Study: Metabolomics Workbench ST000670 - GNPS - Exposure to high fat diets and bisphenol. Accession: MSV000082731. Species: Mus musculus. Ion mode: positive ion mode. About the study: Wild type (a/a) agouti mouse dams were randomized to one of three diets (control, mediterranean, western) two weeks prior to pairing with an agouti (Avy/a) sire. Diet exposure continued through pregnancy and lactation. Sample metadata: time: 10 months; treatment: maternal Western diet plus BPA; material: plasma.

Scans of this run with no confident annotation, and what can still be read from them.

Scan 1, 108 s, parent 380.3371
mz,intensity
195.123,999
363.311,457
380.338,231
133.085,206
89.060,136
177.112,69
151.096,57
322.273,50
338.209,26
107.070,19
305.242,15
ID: Likely 3,6,9,12-Tetraoxatetracosan-1-ol, CCCCCCCCCCCCOCCOCCOCCOCCO or a close isomer (C20H42O5, [M+NH4]+). Likely class: Organooxygen compounds.
Possible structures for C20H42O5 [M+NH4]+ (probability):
3,6,9,12-Tetraoxatetracosan-1-ol, CCCCCCCCCCCCOCCOCCOCCOCCO 0.79
2-[2-[2-[2-(3-methylundecoxy)ethoxy]ethoxy]ethoxy]ethanol, CCCCCCCCC(C)CCOCCOCCOCCOCCO 0.04
something else 0.17
Peak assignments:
380.338 = C20H46NO5+ (precursor)
363.311 = C20H43O5+ (loss of NH3)
195.123 = C8H19O5+
151.096 = C6H15O4+

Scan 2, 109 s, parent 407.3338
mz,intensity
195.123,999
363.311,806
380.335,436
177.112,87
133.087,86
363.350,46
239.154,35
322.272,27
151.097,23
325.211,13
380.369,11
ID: Tentatively Laureth-5, CCCCCCCCCCCCOCCOCCOCCOCCOCCO or a related isomer (C22H46O6, [M+H]+). Likely class: Organooxygen compounds.
Possible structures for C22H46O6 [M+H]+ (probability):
Laureth-5, CCCCCCCCCCCCOCCOCCOCCOCCOCCO 0.51
something else 0.49
Peak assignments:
363.311 = C20H43O5+ (loss of C2H4O)
195.123 = C8H19O5+

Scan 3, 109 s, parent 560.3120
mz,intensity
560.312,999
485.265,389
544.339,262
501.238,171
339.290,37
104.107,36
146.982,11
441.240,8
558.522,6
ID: Probably LPC 18:1, C26H52NO7P, as [M+K]+. This scan alone may not settle the call.
Peak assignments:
560.312 = C26H52KNO7P+ (precursor)
501.238 = C23H43KO7P+ (loss of C3H9N)
339.290 = C21H39O3+
104.107 = C5H14NO+

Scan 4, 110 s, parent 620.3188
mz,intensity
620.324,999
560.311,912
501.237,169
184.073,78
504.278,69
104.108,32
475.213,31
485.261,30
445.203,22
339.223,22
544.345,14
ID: Tentative formulas, best first: C29H51NO11P+ 0.12.

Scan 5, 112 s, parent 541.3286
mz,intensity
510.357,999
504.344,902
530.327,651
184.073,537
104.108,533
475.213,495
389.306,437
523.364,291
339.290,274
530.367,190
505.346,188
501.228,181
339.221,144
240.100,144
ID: Fragments with one fitting formula: 104.108 C5H14NO+.

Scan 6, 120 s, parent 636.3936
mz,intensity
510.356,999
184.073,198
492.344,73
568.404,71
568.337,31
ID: Tentative formulas, best first: C38H54NO7+ 0.09; C31H58NO12+ 0.09.

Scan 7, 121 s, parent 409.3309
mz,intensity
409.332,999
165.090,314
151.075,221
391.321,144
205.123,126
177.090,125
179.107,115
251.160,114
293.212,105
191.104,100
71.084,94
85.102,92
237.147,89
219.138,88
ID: Best ion formula, uncertain: C25H45O4+. This scan alone may not settle the call.
Peak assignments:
409.332 = C25H45O4+ (precursor)
391.321 = C25H43O3+ (loss of H2O)
293.212 = C18H29O3+
237.147 = C14H21O3+
219.138 = C14H19O2+
205.123 = C13H17O2+
179.107 = C11H15O2+
177.090 = C11H13O2+
165.090 = C10H13O2+
151.075 = C9H11O2+
85.102 = C6H13+
71.084 = C5H11+

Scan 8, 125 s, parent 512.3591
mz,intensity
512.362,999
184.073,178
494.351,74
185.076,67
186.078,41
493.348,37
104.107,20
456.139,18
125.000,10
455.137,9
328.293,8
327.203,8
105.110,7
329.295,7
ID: Precursor loses H2O to 494.351. Fragments with one fitting formula: 104.107 C5H14NO+.

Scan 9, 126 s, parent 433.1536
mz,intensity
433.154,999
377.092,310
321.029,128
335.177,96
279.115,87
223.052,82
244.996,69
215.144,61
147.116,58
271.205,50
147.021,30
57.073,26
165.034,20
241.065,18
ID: Tentative formulas, best first: C21H26N2O6P+ 0.09. Precursor loses C4H8 to 377.092, H3PO4 to 335.177.

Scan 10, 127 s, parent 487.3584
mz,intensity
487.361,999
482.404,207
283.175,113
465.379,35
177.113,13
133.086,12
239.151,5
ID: Best ion formula, uncertain: C25H52NaO7+.

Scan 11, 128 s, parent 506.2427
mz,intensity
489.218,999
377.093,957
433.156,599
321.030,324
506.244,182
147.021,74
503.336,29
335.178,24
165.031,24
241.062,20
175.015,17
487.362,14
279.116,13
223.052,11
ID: Likely formula C23H38O7P2 ([M+NH4]+, ion C23H42NO7P2+).
Possible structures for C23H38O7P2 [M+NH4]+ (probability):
CC(C)(C)c1cc(C(C)(C)C)c(OP2OCC3(CO2)COP(=O)(O)OC3)c(C(C)(C)C)c1 (in silico) 0.18
something else 0.82
Peak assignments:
506.244 = C23H42NO7P2+ (precursor)
489.218 = C23H39O7P2+ (loss of NH3)
433.156 = C19H31O7P2+ (loss of C4H11N)
377.093 = C15H23O7P2+
321.030 = C11H15O7P2+
147.021 = C5H8O3P+

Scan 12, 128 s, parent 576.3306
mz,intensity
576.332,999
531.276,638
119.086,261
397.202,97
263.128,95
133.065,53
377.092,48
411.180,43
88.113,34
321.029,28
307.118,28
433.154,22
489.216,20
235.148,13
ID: Precursor loses C2H7N to 531.276. Fragments with one fitting formula: 119.086 C9H11+, 88.113 C5H14N+.

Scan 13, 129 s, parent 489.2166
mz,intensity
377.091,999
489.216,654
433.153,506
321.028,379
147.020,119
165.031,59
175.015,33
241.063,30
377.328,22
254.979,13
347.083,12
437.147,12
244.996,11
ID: Best ion formula, uncertain: C23H39O7P2+. This ion alone may not settle the call.
Peak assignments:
489.216 = C23H39O7P2+ (precursor)
433.153 = C19H31O7P2+ (loss of C4H8)
377.091 = C15H23O7P2+
321.028 = C11H15O7P2+
165.031 = C5H10O4P+
147.020 = C5H8O3P+

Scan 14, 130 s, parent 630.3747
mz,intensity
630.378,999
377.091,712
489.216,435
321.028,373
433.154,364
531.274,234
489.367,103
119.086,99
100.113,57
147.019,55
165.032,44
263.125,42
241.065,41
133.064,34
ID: Fragments with one fitting formula: 119.086 C9H11+, 100.113 C6H14N+.

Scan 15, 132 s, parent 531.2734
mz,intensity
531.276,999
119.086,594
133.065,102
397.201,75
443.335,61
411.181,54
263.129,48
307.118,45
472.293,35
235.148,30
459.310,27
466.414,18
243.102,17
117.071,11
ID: Best ion formula, uncertain: C33H39O6+. This ion alone may not settle the call.
Peak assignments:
531.276 = C33H39O6+ (precursor)
411.181 = C24H27O6+
397.201 = C24H29O5+
307.118 = C16H19O6+
263.129 = C15H19O4+
235.148 = C18H19+
133.065 = C9H9O+
119.086 = C9H11+

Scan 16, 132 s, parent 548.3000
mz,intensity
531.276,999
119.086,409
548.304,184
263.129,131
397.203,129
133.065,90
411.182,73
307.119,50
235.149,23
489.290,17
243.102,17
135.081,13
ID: Likely formula C33H38O6 ([M+NH4]+, ion C33H42NO6+).
Peak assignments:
548.304 = C33H42NO6+ (precursor)
531.276 = C33H39O6+ (loss of NH3)
411.182 = C24H27O6+
397.203 = C24H29O5+
307.119 = C16H19O6+
263.129 = C15H19O4+
133.065 = C9H9O+
119.086 = C9H11+

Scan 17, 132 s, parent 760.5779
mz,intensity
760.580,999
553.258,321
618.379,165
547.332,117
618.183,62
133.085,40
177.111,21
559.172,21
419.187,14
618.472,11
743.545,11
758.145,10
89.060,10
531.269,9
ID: Best ion formula, uncertain: C38H82NO13+. This spectrum alone may not be enough to confirm it.

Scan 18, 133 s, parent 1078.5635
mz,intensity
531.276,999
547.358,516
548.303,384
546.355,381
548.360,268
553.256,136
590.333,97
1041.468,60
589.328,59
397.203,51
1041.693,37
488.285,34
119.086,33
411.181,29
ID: Best ion formula, uncertain: C66H80NO12+. This ion alone may not settle the call. Much of the strong signal is not assigned to this ion.

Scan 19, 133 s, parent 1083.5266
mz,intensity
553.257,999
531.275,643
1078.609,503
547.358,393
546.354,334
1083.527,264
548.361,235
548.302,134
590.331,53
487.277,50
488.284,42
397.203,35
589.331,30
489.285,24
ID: Best ion formula, uncertain: C66H76NaO12+. This ion alone may not settle the call. Much of the strong signal is not assigned to this ion.

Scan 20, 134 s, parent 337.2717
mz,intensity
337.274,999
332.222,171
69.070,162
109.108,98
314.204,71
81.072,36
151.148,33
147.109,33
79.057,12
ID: Best ion formula, uncertain: C21H37O3+. This scan alone may not settle the call.

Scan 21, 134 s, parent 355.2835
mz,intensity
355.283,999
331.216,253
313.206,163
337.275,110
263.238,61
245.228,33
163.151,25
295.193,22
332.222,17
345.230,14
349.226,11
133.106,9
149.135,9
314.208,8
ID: Best ion formula, uncertain: C21H39O4+.

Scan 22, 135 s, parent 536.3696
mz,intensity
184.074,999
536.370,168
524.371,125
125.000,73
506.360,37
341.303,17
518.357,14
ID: A weak lead: LPC 19:1, C27H54NO7P, [M+H]+.
Peak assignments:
536.370 = C27H55NO7P+ (precursor)
184.074 = C5H15NO4P+
125.000 = C2H6O4P+

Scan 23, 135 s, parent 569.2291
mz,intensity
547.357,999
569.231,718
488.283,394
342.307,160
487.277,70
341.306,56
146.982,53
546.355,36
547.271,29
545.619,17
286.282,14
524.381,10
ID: Best ion formula, uncertain: C33H38KO6+. This ion alone may not settle the call. Much of the strong signal is not assigned to this ion.

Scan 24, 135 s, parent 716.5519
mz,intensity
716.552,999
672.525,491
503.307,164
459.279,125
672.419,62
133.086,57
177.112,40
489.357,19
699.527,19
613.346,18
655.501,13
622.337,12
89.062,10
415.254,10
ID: Best ion formula, uncertain: C36H78NO12+.

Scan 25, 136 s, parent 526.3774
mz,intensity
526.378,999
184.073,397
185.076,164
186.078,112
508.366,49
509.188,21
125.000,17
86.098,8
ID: Best ion formula, uncertain: C26H55NO7P+. The selected precursor is its M+2 isotope peak.

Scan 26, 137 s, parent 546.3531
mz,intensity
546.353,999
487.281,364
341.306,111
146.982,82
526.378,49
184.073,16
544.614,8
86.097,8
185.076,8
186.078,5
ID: Probably LPC 18:0, C26H54NO7P, as [M+Na]+.
Peak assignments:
546.353 = C26H54NNaO7P+ (precursor)
487.281 = C23H45NaO7P+ (loss of C3H9N)
341.306 = C21H41O3+
146.982 = C2H5NaO4P+

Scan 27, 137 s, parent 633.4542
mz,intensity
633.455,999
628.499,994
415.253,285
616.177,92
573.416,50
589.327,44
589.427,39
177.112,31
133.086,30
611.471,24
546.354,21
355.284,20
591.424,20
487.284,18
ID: Best ion formula, uncertain: C32H66NaO10+. This ion alone may not settle the call.

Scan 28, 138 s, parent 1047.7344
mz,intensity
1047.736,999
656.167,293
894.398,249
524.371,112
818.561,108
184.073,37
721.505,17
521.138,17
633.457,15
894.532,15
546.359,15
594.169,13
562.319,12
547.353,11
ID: The ion is C52H109N2O14P2+. This scan alone may not settle the call.

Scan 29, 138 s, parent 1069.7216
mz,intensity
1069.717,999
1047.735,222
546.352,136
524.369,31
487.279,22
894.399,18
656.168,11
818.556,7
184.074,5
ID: Best ion formula, uncertain: C52H108N2NaO14P2+.
